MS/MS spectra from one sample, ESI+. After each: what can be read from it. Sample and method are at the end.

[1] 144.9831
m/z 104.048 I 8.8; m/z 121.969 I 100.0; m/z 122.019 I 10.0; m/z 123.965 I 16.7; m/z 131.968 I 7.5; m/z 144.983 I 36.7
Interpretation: Best ion formula, uncertain: C5H2N2NaS+. A better scan would help confirm this. Some main peaks are unassigned, so the spectrum may be mixed. Retention time: 189 s.

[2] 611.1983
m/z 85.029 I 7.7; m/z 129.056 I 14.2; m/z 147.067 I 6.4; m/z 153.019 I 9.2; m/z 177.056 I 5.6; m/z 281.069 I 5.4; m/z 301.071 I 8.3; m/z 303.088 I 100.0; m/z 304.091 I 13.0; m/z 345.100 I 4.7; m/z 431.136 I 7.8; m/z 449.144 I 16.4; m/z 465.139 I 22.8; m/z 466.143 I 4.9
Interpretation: Composition C28H35O15+; not identified further. Retention time: 167 s.

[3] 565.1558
m/z 265.089 I 10.8 (C10H17O8+); m/z 283.058 I 37.7 (C16H11O5+); m/z 284.070 I 33.6; m/z 313.071 I 100.0 (C17H13O6+); m/z 316.059 I 14.6; m/z 324.101 I 11.2; m/z 337.072 I 17.5 (C19H13O6+); m/z 397.084 I 24.3; m/z 415.106 I 20.2 (C14H23O14+); m/z 433.119 I 91.1; m/z 434.115 I 22.4; m/z 547.931 I 12.7; m/z 554.487 I 11.6; m/z 565.156 I 89.2 (C26H29O14+ precursor)
Interpretation: C26H29O14+; most likely C26H28O14 as [M+H]+. No structure assigned. Estimated probability 0.72. Retention time: 136 s.

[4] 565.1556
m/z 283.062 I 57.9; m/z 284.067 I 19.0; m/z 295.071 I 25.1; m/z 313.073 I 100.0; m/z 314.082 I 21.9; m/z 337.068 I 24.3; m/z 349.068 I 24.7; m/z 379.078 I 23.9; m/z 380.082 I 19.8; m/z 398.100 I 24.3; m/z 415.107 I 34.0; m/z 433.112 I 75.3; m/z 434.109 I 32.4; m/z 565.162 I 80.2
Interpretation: Mass differences fit C5H8O4 to 433.112. Retention time: 135 s.

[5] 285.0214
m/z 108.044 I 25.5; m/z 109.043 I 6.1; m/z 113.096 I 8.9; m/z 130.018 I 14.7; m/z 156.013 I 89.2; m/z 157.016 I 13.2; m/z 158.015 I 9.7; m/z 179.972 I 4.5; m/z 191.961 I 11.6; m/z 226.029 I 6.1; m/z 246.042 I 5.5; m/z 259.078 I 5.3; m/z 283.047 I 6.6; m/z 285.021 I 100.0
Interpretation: Composition C10H10ClN4O2S+; not identified further. A better scan would help confirm this. Retention time: 134 s.

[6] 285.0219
m/z 105.036 I 6.0; m/z 108.043 I 10.8; m/z 116.967 I 7.1; m/z 134.989 I 8.8; m/z 156.012 I 100.0 (C6H6NO2S+); m/z 163.078 I 6.8; m/z 167.148 I 6.2; m/z 194.060 I 6.8; m/z 206.915 I 7.7; m/z 236.018 I 7.7; m/z 236.951 I 6.0; m/z 247.104 I 5.7; m/z 276.964 I 6.5; m/z 285.022 I 69.3 (C10H10ClN4O2S+ precursor)
Interpretation: Likely Sulfachloropyridazine, Nc1ccc(S(=O)(=O)Nc2ccc(Cl)nn2)cc1 or a close isomer (C10H9ClN4O2S, [M+H]+). Class: Benzene and substituted derivatives. Estimated probability 0.82. Retention time: 136 s.
Structure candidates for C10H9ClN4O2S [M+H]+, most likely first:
  Sulfaclozine, Nc1ccc(S(=O)(=O)Nc2cncc(Cl)n2)cc1 (0.30)
  Sulfachloropyridazine, Nc1ccc(S(=O)(=O)Nc2ccc(Cl)nn2)cc1 (0.20)
  other (0.50)

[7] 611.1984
m/z 85.028 I 5.0 (C4H5O2+); m/z 129.058 I 5.2; m/z 258.055 I 7.0; m/z 286.050 I 13.3; m/z 301.072 I 100.0 (C16H13O6+); m/z 302.076 I 17.2; m/z 303.087 I 40.7 (C16H15O6+); m/z 304.098 I 6.0; m/z 413.131 I 6.6; m/z 449.146 I 8.3 (C22H25O10+); m/z 463.126 I 51.6 (C22H23O11+); m/z 464.124 I 11.5; m/z 465.144 I 12.4; m/z 609.182 I 22.5
Interpretation: Likely Hesperidin, COc1ccc(C2CC(=O)c3c(O)cc(OC4OC(COC5OC(C)C(O)C(O)C5O)C(O)C(O)C4O)cc3O2)cc1O or a close isomer (C28H34O15, [M+H]+). Class: Flavonoids. Estimated probability 0.81. Retention time: 168 s.
Structure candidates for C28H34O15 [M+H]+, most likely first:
  Hesperidin, COc1ccc(C2CC(=O)c3c(O)cc(OC4OC(COC5OC(C)C(O)C(O)C5O)C(O)C(O)C4O)cc3O2)cc1O (0.34)
  Neohesperidin, COc1ccc(C2CC(=O)c3c(O)cc(OC4OC(CO)C(O)C(O)C4OC4OC(C)C(O)C(O)C4O)cc3O2)cc1O (0.04)
  Clematin, COc1cc(C2CC(=O)c3c(O)cc(OC4OC(COC5OC(C)C(O)C(O)C5O)C(O)C(O)C4O)cc3O2)ccc1O (0.04)
  COc1ccc(C=CC(=O)c2c(O)cc(OC3OC(CO)C(O)C(O)C3OC3OC(C)C(O)C(O)C3O)cc2O)cc1O (0.04)
  other (0.54)

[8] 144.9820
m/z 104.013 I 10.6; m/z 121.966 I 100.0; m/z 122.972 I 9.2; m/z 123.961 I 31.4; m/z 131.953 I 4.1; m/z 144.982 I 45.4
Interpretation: Best ion formula, uncertain: C2H7ClO3P+. Some main peaks are unassigned, so the spectrum may be mixed. Retention time: 193 s.

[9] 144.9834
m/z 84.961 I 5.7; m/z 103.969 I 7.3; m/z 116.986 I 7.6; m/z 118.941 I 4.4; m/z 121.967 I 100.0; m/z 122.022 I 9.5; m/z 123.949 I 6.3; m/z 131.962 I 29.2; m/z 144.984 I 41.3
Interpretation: Best ion formula, uncertain: C5H2N2NaS+. A better scan would help confirm this. Some main peaks are unassigned, so the spectrum may be mixed. Retention time: 197 s.

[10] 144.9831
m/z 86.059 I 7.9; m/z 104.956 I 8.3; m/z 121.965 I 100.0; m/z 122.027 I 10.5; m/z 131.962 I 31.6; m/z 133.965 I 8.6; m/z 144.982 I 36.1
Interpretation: Best ion formula, uncertain: C5H2N2NaS+. A better scan would help confirm this. Some main peaks are unassigned, so the spectrum may be mixed. Retention time: 179 s.

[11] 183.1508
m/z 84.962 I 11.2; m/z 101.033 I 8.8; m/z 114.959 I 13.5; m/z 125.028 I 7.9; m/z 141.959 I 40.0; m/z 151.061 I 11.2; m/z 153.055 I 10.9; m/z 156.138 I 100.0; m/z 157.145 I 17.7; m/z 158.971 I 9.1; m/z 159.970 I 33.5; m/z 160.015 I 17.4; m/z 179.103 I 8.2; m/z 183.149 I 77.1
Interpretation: Composition C10H19N2O+; not identified further. A better scan would help confirm this. Retention time: 176 s.

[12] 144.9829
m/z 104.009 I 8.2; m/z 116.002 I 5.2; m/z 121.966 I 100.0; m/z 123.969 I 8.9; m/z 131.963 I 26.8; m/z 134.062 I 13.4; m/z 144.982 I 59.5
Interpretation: Best ion formula, uncertain: C2H7ClO3P+. A better scan would help confirm this. Some main peaks are unassigned, so the spectrum may be mixed. Retention time: 187 s.

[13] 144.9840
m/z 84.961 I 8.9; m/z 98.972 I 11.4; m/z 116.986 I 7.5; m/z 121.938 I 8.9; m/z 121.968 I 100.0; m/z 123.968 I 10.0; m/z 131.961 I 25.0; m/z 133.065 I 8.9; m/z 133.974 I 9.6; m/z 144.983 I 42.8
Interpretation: Best ion formula, uncertain: C5H2N2NaS+. A better scan would help confirm this. Some main peaks are unassigned, so the spectrum may be mixed. Retention time: 198 s.

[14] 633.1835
m/z 85.037 I 4.9; m/z 165.066 I 4.6; m/z 277.975 I 5.2; m/z 303.086 I 14.3 (C16H15O6+); m/z 325.091 I 6.6; m/z 331.096 I 8.0; m/z 341.031 I 10.2; m/z 359.046 I 9.0 (C10H15O14+); m/z 377.063 I 11.5 (C19H14NaO7+); m/z 476.116 I 26.4; m/z 574.552 I 5.8; m/z 630.672 I 11.5; m/z 631.171 I 11.2; m/z 633.179 I 100.0 (C28H34NaO15+ precursor)
Interpretation: Likely COc1cc(C2CC(=O)c3c(O)cc(OC4OC(CO)C(O)C(O)C4OC4OC(C)C(O)C(O)C4O)cc3O2)ccc1O or a close isomer (C28H34O15, [M+Na]+). A better scan would help confirm this. Estimated probability 0.77. Retention time: 165 s.
Structure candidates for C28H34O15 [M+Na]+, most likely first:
  Hesperidin, COc1ccc(C2CC(=O)c3c(O)cc(OC4OC(COC5OC(C)C(O)C(O)C5O)C(O)C(O)C4O)cc3O2)cc1O (0.30)
  Neohesperidin, COc1ccc(C2CC(=O)c3c(O)cc(OC4OC(CO)C(O)C(O)C4OC4OC(C)C(O)C(O)C4O)cc3O2)cc1O (0.08)
  Clematin, COc1cc(C2CC(=O)c3c(O)cc(OC4OC(COC5OC(C)C(O)C(O)C5O)C(O)C(O)C4O)cc3O2)ccc1O (0.06)
  COc1cc(C2CC(=O)c3c(O)cc(OC4OC(CO)C(O)C(O)C4OC4OC(C)C(O)C(O)C4O)cc3O2)ccc1O (0.05)
  COc1ccc(C=CC(=O)c2c(O)cc(OC3OC(CO)C(O)C(O)C3OC3OC(C)C(O)C(O)C3O)cc2O)cc1O (0.04)
  other (0.47)

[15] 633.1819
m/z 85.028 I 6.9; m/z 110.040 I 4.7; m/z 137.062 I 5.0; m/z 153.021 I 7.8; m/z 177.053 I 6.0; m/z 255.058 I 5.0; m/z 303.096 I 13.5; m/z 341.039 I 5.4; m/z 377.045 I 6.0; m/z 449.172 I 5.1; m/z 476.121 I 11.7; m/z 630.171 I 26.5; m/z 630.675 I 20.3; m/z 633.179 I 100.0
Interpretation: Composition C28H34NaO15+; not identified further. A better scan would help confirm this. Retention time: 167 s.

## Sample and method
Species: Citrus sinensis
Mass spectrometer: maXis 4G
Preparation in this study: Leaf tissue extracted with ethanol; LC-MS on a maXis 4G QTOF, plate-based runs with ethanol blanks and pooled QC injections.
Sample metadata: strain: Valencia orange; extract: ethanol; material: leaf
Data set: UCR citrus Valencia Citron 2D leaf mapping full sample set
